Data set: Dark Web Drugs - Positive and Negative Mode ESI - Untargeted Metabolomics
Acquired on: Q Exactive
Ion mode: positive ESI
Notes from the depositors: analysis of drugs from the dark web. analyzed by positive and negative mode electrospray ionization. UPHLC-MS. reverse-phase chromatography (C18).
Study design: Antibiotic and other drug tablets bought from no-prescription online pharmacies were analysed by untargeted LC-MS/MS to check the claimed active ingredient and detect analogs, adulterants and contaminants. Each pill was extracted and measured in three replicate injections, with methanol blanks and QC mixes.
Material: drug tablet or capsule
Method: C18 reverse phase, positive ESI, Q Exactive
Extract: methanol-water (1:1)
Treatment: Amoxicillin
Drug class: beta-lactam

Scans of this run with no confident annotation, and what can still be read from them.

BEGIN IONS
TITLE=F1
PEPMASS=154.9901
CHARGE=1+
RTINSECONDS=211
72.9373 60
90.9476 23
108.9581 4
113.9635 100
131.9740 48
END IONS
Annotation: Likely inorganic or metal-containing ion. (p = 0.80)

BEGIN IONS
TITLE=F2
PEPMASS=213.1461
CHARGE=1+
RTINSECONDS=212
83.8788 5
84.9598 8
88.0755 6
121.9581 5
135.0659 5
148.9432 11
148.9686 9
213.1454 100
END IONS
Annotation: Likely inorganic or metal-containing ion. A better scan would help confirm this. (p = 0.78)

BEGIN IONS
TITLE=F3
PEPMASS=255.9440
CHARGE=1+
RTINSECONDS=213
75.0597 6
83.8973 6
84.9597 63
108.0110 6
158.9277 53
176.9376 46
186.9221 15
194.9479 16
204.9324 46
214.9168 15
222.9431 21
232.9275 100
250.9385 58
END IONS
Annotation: Likely inorganic or metal-containing ion. (p = 0.80)

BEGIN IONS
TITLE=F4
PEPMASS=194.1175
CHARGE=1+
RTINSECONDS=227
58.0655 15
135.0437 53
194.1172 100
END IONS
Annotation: Neutral losses: C3H9N to 135.0437. [M]+ of C11H16NO2; best candidate, uncertain: (4-carboxyphenyl)methyl-trimethylazanium, C[N+](C)(C)Cc1ccc(C(=O)O)cc1. (p = 0.58).
Chance of each structure for C11H16NO2 [M]+: (4-carboxyphenyl)methyl-trimethylazanium, C[N+](C)(C)Cc1ccc(C(=O)O)cc1, p=0.58; (3-carboxyphenyl)methyl-trimethylazanium, C[N+](C)(C)Cc1cccc(C(=O)O)c1, p=0.06; not listed, p=0.36

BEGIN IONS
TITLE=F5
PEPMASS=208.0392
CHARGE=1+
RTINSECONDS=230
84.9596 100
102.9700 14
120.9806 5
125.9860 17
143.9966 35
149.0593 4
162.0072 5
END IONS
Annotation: Reads as calcium adduct ion (CaC7H10N3O2+). (p = 0.80)

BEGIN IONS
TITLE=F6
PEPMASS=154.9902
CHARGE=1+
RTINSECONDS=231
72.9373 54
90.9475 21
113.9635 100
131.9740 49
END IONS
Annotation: Likely inorganic or metal-containing ion. (p = 0.80)

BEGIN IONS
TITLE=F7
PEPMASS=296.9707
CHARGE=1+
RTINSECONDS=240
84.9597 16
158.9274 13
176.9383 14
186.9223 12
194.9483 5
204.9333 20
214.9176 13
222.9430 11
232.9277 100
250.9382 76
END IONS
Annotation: Likely inorganic or metal-containing ion. (p = 0.80)

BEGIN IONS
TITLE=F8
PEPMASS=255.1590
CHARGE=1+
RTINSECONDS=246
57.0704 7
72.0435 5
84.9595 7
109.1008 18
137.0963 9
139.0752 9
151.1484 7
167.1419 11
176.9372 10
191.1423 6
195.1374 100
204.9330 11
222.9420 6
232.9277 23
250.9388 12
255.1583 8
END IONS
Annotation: Neutral losses: C2H4O2 to 195.1374, C6H10O4 to 109.1008. C14H23O4+; most likely C14H22O4 as [M+H]+. No structure assigned. (p = 0.89)

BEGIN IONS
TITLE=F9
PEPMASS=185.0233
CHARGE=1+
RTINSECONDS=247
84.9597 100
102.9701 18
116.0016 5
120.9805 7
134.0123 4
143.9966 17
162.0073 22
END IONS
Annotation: Reads as calcium adduct ion (CaC5H9N2O3+). (p = 0.93)

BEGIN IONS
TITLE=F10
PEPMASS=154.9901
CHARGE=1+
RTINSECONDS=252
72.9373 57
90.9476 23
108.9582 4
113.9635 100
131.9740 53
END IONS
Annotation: Likely inorganic or metal-containing ion. (p = 0.80)

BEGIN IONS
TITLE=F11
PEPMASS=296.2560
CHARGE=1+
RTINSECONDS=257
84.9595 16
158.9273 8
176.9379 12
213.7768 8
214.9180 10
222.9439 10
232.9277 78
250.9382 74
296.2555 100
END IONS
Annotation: Likely inorganic or metal-containing ion. (p = 0.80)

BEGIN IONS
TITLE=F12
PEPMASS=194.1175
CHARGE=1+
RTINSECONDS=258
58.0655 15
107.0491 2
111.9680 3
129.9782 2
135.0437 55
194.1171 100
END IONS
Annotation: Neutral losses: C3H9N to 135.0437. [M]+ of C11H16NO2; best candidate, uncertain: (4-carboxyphenyl)methyl-trimethylazanium, C[N+](C)(C)Cc1ccc(C(=O)O)cc1. (p = 0.58).
Chance of each structure for C11H16NO2 [M]+: (4-carboxyphenyl)methyl-trimethylazanium, C[N+](C)(C)Cc1ccc(C(=O)O)cc1, p=0.58; (3-carboxyphenyl)methyl-trimethylazanium, C[N+](C)(C)Cc1cccc(C(=O)O)c1, p=0.06; not listed, p=0.36

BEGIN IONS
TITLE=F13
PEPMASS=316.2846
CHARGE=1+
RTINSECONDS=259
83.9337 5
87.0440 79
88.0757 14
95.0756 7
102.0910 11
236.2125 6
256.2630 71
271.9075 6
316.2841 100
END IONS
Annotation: Neutral losses: C2H4O2 to 256.2630. C18H38NO3+; most likely C18H37NO3 as [M+H]+. No structure assigned. (p = 0.80).
Chance of each structure for C18H37NO3 [M+H]+: 2-[dodecyl(2-hydroxyethyl)amino]ethyl acetate, CCCCCCCCCCCCN(CCO)CCOC(C)=O, p=0.51; not listed, p=0.49

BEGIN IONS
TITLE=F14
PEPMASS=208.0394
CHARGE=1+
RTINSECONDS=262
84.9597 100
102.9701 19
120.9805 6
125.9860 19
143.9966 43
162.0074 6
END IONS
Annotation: Reads as calcium adduct ion (CaC7H10N3O2+). (p = 0.80)

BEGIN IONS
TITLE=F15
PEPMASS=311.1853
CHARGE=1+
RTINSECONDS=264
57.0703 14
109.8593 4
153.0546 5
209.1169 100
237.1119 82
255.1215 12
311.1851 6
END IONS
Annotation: Neutral losses: C4H8 to 255.1215. C17H27O5+; most likely C17H26O5 as [M+H]+. No structure assigned. (p = 0.82)
